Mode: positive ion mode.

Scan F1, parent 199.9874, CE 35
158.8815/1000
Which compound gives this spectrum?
Likely inorganic or metal-containing ion. Estimated probability 0.65. Eluted at 27.4 min.

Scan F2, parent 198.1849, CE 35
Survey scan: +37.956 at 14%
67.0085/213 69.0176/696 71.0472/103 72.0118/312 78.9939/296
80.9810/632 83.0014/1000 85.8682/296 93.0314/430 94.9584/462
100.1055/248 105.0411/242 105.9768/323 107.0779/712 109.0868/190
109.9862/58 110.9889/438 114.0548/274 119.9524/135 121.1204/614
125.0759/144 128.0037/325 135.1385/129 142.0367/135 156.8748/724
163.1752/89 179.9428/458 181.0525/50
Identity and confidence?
Tentative composition C12H24NO+. Some main peaks are unassigned, so the spectrum may be mixed. Eluted at 27.4 min.

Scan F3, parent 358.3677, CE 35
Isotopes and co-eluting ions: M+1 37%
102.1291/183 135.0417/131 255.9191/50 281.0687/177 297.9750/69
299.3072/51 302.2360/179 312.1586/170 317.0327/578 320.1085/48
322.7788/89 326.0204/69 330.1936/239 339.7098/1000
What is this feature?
Tentative composition C22H48NO2+. Some main peaks are unassigned, so the spectrum may be mixed. Eluted at 27.5 min.

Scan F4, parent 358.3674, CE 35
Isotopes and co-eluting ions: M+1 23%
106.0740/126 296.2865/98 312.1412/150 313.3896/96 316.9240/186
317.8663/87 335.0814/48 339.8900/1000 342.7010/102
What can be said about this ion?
Tentative composition C22H48NO2+. Some main peaks are unassigned, so the spectrum may be mixed. Eluted at 27.5 min.

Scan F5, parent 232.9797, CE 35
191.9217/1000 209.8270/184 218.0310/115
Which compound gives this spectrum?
Likely inorganic or metal-containing ion. Estimated probability 0.65. Eluted at 27.6 min.

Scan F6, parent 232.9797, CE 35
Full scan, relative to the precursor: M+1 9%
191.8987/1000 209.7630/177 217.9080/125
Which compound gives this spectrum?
Likely inorganic or metal-containing ion. Estimated probability 0.65. Eluted at 27.6 min.

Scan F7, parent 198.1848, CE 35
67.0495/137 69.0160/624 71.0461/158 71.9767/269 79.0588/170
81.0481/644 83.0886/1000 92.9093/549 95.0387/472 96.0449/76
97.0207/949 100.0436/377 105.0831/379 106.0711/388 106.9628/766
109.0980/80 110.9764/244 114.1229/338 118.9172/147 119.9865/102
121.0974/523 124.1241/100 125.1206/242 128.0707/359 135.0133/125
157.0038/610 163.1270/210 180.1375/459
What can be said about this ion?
Tentative composition C12H24NO+. Some main peaks are unassigned, so the spectrum may be mixed. Eluted at 27.8 min.

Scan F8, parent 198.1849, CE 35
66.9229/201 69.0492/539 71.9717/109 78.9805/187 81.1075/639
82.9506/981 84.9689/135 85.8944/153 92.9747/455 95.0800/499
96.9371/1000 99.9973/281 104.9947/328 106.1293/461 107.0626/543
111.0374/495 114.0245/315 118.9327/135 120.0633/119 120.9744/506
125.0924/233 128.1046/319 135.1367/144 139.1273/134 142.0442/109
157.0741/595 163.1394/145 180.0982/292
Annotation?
Tentative composition C12H24NO+. This scan alone may not settle the call. Some main peaks are unassigned, so the spectrum may be mixed. Eluted at 27.9 min.

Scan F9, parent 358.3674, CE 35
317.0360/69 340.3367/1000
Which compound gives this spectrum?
Tentative composition C22H48NO2+. Eluted at 28.0 min.

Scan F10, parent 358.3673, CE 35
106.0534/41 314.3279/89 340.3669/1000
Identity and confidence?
Tentative composition C22H48NO2+. Some main peaks are unassigned, so the spectrum may be mixed. Eluted at 28.0 min.

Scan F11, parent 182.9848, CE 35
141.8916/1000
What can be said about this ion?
Likely inorganic or metal-containing ion. Estimated probability 0.65. Eluted at 28.1 min.

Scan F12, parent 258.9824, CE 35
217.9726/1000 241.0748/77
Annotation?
Tentative composition C7H8BrN4O2+. Some main peaks are unassigned, so the spectrum may be mixed. Eluted at 28.2 min.

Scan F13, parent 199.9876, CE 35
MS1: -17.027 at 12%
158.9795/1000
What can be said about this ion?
Likely inorganic or metal-containing ion. This scan alone may not settle the call. Estimated probability 0.78. Eluted at 28.2 min.

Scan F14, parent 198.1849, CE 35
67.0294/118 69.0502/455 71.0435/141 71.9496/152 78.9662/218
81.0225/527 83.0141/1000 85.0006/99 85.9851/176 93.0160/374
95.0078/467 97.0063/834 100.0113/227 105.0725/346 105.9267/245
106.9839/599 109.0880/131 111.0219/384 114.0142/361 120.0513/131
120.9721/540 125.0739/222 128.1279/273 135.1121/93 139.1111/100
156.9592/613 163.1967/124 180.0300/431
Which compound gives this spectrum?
Formula: undetermined. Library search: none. The spectrum may be mixed. Eluted at 28.3 min.

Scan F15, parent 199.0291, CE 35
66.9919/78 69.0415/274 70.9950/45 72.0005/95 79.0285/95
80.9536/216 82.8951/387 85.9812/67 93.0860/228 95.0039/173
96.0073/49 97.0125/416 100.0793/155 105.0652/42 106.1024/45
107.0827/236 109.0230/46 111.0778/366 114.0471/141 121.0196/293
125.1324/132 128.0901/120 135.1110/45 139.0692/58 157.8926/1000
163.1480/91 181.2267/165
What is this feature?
Fragments with one fitting formula: 79.0285 C4H3N2+. Formula: undetermined. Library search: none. Eluted at 28.3 min.

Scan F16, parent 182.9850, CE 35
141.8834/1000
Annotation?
Likely inorganic or metal-containing ion. Estimated probability 0.65. Eluted at 28.5 min.

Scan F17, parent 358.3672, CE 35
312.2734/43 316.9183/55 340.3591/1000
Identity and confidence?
Composition C22H48NO2+; not identified further. Eluted at 28.5 min.

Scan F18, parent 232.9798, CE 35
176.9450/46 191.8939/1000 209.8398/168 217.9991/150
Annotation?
Likely inorganic or metal-containing ion. This scan alone may not settle the call. Estimated probability 0.78. Eluted at 28.5 min.

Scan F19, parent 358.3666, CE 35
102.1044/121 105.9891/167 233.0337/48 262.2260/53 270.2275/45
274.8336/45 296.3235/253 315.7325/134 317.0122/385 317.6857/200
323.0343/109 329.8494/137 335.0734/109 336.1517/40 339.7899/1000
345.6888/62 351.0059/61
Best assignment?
Composition C22H48NO2+; not identified further. This scan alone may not settle the call. Some main peaks are unassigned, so the spectrum may be mixed. Eluted at 28.5 min.

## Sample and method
Instrument: LTQ-FT (Thermo Fisher Scientific)
Sample: blank injection
Project: LC-MS analysis of parsley
Accession: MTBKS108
